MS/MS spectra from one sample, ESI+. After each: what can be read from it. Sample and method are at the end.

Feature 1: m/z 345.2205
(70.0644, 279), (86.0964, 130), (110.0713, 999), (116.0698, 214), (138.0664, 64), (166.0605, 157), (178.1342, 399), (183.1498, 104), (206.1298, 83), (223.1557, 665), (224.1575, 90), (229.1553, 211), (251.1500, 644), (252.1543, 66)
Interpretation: Probably not a sample metabolite as such: magnesium adduct ion, MgC13H34N2O5Na+. Estimated probability 0.51. tR 208 s.

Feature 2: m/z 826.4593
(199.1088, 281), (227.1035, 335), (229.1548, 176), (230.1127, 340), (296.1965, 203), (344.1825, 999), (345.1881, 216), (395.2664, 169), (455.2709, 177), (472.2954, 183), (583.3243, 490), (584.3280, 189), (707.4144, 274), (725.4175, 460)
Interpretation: No formula scored well. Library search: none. tR 240 s.

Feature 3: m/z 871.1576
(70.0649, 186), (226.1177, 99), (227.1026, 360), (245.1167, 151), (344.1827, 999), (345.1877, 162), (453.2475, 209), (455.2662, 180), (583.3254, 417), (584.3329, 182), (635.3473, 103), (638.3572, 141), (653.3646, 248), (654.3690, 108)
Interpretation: Small ions: 70.0649 C4H8N+. Possible markers: 70.0649 (proline immonium). No formula scored well. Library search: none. tR 257 s.

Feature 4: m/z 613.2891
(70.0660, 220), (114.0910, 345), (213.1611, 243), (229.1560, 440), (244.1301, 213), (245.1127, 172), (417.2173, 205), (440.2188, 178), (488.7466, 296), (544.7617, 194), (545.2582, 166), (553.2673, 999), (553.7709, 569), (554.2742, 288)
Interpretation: Neutral losses: C2H4O2 to 553.2673. Small ions: 70.0660 C4H8N+. Possible markers: 70.0660 (proline immonium). No formula scored well. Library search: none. tR 252 s.

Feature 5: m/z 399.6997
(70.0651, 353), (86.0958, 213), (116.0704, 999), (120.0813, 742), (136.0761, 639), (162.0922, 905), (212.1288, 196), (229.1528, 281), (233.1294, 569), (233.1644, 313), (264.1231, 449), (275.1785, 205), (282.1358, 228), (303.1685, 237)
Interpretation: Small ions: 136.0761 C8H10NO+, 120.0813 C8H10N+, 116.0704 C5H10NO2+, 86.0958 C5H12N+, 70.0651 C4H8N+. Possible markers: 136.0761 (tyrosine immonium), 120.0813 (phenylalanine immonium), 86.0958 (leucine or isoleucine immonium). No formula scored well. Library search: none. tR 245 s.

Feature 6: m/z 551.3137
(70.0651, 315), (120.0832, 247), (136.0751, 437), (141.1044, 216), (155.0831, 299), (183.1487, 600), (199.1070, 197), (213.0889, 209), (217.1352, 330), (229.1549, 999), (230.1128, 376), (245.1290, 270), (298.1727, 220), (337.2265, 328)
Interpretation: Small ions: 70.0651 C4H8N+. Possible markers: 70.0651 (proline immonium). No formula scored well. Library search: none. tR 244 s.

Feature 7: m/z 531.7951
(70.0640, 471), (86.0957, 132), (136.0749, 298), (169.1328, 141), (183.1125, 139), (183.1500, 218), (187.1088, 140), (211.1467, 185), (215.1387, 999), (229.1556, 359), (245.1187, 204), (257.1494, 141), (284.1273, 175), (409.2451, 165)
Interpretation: Small ions: 86.0957 C5H12N+. No formula scored well. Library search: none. tR 231 s.

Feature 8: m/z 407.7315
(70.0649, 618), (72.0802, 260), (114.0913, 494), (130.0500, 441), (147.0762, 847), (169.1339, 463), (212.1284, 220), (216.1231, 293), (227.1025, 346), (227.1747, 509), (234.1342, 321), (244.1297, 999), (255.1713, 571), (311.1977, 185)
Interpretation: Small ions: 169.1339 C9H17N2O+, 147.0762 C5H11N2O3+, 130.0500 C5H8NO3+, 72.0802 C4H10N+, 70.0649 C4H8N+. Possible markers: 70.0649 (proline immonium). No formula scored well. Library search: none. tR 209 s.

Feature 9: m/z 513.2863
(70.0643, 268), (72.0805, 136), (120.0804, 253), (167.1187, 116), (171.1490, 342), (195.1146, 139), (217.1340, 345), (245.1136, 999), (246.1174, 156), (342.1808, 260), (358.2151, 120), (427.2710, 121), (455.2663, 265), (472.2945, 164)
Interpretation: Small ions: 167.1187 C9H15N2O+, 120.0804 C8H10N+, 72.0805 C4H10N+, 70.0643 C4H8N+. Possible markers: 120.0804 (phenylalanine immonium), 70.0643 (proline immonium). No formula scored well. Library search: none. tR 202 s.

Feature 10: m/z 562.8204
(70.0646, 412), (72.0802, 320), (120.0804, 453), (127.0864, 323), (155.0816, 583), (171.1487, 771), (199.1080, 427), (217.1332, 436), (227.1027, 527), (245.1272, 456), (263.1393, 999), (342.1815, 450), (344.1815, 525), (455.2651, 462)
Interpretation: Small ions: 155.0816 C7H11N2O2+, 120.0804 C8H10N+, 72.0802 C4H10N+, 70.0646 C4H8N+. Possible markers: 120.0804 (phenylalanine immonium), 70.0646 (proline immonium). No formula scored well. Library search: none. tR 220 s.

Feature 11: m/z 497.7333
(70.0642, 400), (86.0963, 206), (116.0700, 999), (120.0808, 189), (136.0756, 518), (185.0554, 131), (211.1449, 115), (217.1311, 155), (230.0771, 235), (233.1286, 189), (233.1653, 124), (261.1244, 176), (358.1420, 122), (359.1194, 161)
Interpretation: Small ions: 120.0808 C8H10N+, 116.0700 C5H10NO2+, 86.0963 C5H12N+, 70.0642 C4H8N+. Possible markers: 120.0808 (phenylalanine immonium), 86.0963 (leucine or isoleucine immonium), 70.0642 (proline immonium). No formula scored well. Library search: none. tR 221 s.

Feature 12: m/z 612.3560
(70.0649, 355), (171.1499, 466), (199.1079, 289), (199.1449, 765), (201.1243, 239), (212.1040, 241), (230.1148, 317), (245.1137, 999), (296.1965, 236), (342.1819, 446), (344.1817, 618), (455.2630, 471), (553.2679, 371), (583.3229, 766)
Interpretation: Small ions: 171.1499 C9H19N2O+, 70.0649 C4H8N+. Possible markers: 70.0649 (proline immonium). No formula scored well. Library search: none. tR 238 s.

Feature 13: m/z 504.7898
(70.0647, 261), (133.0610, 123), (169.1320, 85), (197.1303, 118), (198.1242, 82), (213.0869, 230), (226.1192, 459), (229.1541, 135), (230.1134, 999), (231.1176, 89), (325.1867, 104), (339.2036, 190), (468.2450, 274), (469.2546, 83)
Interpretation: Small ions: 70.0647 C4H8N+. Possible markers: 70.0647 (proline immonium). No formula scored well. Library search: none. tR 201 s.

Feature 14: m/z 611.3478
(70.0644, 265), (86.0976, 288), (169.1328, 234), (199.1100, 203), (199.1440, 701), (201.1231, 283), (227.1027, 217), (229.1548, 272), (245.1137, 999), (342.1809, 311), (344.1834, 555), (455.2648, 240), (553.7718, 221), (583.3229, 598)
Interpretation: Small ions: 70.0644 C4H8N+. Possible markers: 70.0644 (proline immonium). No formula scored well. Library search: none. tR 237 s.

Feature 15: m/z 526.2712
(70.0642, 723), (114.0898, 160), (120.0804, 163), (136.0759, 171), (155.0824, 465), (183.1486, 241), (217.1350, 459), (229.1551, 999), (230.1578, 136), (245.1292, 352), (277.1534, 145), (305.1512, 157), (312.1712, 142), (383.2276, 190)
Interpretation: Small ions: 136.0759 C8H10NO+, 120.0804 C8H10N+, 70.0642 C4H8N+. Possible markers: 136.0759 (tyrosine immonium), 120.0804 (phenylalanine immonium), 70.0642 (proline immonium). No formula scored well. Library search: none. tR 242 s.

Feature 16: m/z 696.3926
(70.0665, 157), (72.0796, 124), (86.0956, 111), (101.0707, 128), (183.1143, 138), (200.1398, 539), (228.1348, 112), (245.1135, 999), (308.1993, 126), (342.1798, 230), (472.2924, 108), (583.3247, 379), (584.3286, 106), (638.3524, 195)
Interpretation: Small ions: 101.0707 C4H9N2O+, 86.0956 C5H12N+. No formula scored well. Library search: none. tR 249 s.

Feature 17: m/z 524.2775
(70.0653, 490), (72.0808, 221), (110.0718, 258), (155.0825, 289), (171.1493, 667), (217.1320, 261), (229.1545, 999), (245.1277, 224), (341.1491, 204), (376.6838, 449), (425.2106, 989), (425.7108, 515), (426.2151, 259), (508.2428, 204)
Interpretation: Small ions: 171.1493 C9H19N2O+, 72.0808 C4H10N+, 70.0653 C4H8N+. Possible markers: 70.0653 (proline immonium). No formula scored well. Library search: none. tR 218 s.

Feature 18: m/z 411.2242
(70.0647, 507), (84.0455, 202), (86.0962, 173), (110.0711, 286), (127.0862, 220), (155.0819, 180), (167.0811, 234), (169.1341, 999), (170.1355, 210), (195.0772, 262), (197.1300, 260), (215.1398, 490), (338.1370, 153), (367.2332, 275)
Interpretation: Neutral losses: CO2 to 367.2332. Small ions: 169.1341 C9H17N2O+, 110.0711 C5H8N3+, 86.0962 C5H12N+, 70.0647 C4H8N+. Possible markers: 110.0711 (histidine immonium), 86.0962 (leucine or isoleucine immonium), 70.0647 (proline immonium). Formula candidates: C19H31N4O6+ (score 0.43, explains 74%). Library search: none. tR 212 s.

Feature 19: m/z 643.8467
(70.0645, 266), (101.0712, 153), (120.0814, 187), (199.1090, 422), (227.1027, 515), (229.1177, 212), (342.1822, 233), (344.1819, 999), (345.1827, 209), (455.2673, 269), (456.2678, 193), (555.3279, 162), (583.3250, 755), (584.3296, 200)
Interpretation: Small ions: 120.0814 C8H10N+, 101.0712 C4H9N2O+, 70.0645 C4H8N+. Possible markers: 120.0814 (phenylalanine immonium), 70.0645 (proline immonium). No formula scored well. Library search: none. tR 254 s.

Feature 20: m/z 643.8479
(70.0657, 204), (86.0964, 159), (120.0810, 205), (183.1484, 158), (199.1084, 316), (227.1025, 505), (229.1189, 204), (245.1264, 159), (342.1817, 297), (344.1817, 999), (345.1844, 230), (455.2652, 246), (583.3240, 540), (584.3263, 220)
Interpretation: Small ions: 120.0810 C8H10N+, 86.0964 C5H12N+, 70.0657 C4H8N+. Possible markers: 120.0810 (phenylalanine immonium), 86.0964 (leucine or isoleucine immonium), 70.0657 (proline immonium). No formula scored well. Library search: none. tR 224 s.

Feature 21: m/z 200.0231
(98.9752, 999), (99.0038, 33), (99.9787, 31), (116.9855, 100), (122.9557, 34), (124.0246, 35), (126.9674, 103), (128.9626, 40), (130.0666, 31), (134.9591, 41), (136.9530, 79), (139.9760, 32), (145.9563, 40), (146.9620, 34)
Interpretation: Likely inorganic or metal-containing ion. Estimated probability 0.80. tR 239 s.

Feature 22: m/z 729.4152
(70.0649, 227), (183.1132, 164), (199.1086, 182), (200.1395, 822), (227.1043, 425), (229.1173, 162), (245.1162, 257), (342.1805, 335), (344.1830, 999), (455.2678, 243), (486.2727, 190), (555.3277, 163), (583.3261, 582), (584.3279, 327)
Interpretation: Small ions: 70.0649 C4H8N+. Possible markers: 70.0649 (proline immonium). No formula scored well. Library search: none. tR 255 s.

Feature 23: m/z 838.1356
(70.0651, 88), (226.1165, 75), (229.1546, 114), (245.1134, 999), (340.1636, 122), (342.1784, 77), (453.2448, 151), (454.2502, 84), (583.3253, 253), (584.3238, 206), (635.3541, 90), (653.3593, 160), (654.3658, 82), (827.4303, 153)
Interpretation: Small ions: 70.0651 C4H8N+. No formula scored well. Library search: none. tR 253 s.

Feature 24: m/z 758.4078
(70.0645, 42) <C4H8N+>, (199.1078, 66) <C9H15N2O3+>, (217.1333, 170) <C13H17N2O+>, (227.1022, 237) <C10H15N2O4+>, (229.1183, 41), (245.1279, 117) <C14H17N2O2+>, (268.1656, 98) <C13H22N3O3+>, (344.1818, 999), (345.1848, 160), (415.2337, 44), (491.2502, 55) <C24H35N4O7+>, (588.3023, 385) <C29H42N5O8+>, (589.3060, 127), (758.4077, 124) <C37H56N7O10+ (precursor)>
Interpretation: C37H56N7O10+; most likely C37H55N7O10 as [M+H]+. No structure assigned. Estimated probability 0.88. tR 201 s.
Chance of each structure for C37H55N7O10 [M+H]+: 22% CC(NC(=O)C(N)C(C)C)C(=O)N1CCCC1C(=O)NC(Cc1ccccc1)C(=O)N1CCCC1C(=O)NC(CCC(=O)O)C(=O)NC(C(=O)O)C(C)C (in silico) | 78% not listed

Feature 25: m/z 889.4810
(217.1340, 82) <C13H17N2O+>, (229.1548, 275) <C11H21N2O3+>, (245.1286, 95) <C14H17N2O2+>, (263.1397, 72) <C14H19N2O3+>, (286.1769, 88), (360.1930, 85), (383.2288, 999), (384.2318, 186), (399.2022, 60), (530.2976, 41), (627.3497, 381), (628.3537, 118), (790.4122, 37), (889.4818, 407) <C46H65N8O10+ (precursor)>
Interpretation: Tentatively CCC(C)C(NC(=O)C1CCCN1C(=O)CNC(=O)C1CCCN1C(=O)C(Cc1ccccc1)NC(=O)C1CCCN1C(=O)C(Cc1ccc(O)cc1)NC(=O)C(N)C(C)C)C(=O)O or a related isomer (C46H64N8O10, [M+H]+). Class: Carboxylic acids and derivatives. Estimated probability 0.51. tR 221 s.
Chance of each structure for C46H64N8O10 [M+H]+: 38% CCC(C)C(NC(=O)C1CCCN1C(=O)CNC(=O)C1CCCN1C(=O)C(Cc1ccccc1)NC(=O)C1CCCN1C(=O)C(Cc1ccc(O)cc1)NC(=O)C(N)C(C)C)C(=O)O | 62% not listed

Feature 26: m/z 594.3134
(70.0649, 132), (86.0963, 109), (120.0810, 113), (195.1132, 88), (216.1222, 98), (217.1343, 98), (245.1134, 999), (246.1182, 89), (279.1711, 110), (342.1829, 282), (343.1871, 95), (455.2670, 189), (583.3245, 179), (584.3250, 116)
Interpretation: Small ions: 120.0810 C8H10N+, 86.0963 C5H12N+, 70.0649 C4H8N+. No formula scored well. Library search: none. tR 210 s.

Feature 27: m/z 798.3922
(116.0714, 73) <C5H10NO2+>, (233.1288, 526) <C13H17N2O2+>, (234.1319, 77), (261.1243, 726) <C14H17N2O3+>, (262.1277, 134), (275.1758, 81) <C16H23N2O2+>, (279.1330, 107) <C14H19N2O4+>, (303.1709, 127) <C17H23N2O3+>, (359.1971, 145) <C20H27N2O4+>, (376.1870, 999) <C19H26N3O5+>, (377.1913, 175), (400.2233, 83) <C22H30N3O4+>, (484.2458, 111), (678.3512, 90)
Interpretation: C40H56N5O12+; most likely C40H55N5O12 as [M+H]+. No structure assigned. Estimated probability 0.85. tR 247 s.
Chance of each structure for C40H55N5O12 [M+H]+: 11% CC(C)CC(NC(=O)C(Cc1ccccc1)NCC(=O)C(O)C(O)C(O)CO)C(=O)N1CCCC1C(=O)NC(Cc1ccc(O)cc1)C(=O)N1CCCC1C(=O)O (in silico) | 89% not listed

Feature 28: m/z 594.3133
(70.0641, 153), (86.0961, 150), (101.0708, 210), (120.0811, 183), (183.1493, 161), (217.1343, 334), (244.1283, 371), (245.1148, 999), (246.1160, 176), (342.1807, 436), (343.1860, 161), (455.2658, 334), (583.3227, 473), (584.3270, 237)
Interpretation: Small ions: 120.0811 C8H10N+, 101.0708 C4H9N2O+, 86.0961 C5H12N+. Possible markers: 120.0811 (phenylalanine immonium), 86.0961 (leucine or isoleucine immonium). No formula scored well. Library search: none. tR 235 s.

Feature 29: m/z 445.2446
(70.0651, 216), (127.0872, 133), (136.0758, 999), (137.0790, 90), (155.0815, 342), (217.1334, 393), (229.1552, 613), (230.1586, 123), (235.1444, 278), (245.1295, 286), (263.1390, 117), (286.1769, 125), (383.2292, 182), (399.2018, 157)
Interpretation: Neutral losses: C2H6O to 399.2018. Small ions: 155.0815 C7H11N2O2+, 136.0758 C8H10NO+, 127.0872 C6H11N2O+, 70.0651 C4H8N+. Possible markers: 136.0758 (tyrosine immonium), 70.0651 (proline immonium). Formula candidates: C23H33N4O5+ (score 0.20, explains 90%). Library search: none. tR 222 s.

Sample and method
Mass spectrometer: impact
Medium: LB
Time: 72 h
Run type: medium control
Setting: static 24-well plate, 37 C
Dataset: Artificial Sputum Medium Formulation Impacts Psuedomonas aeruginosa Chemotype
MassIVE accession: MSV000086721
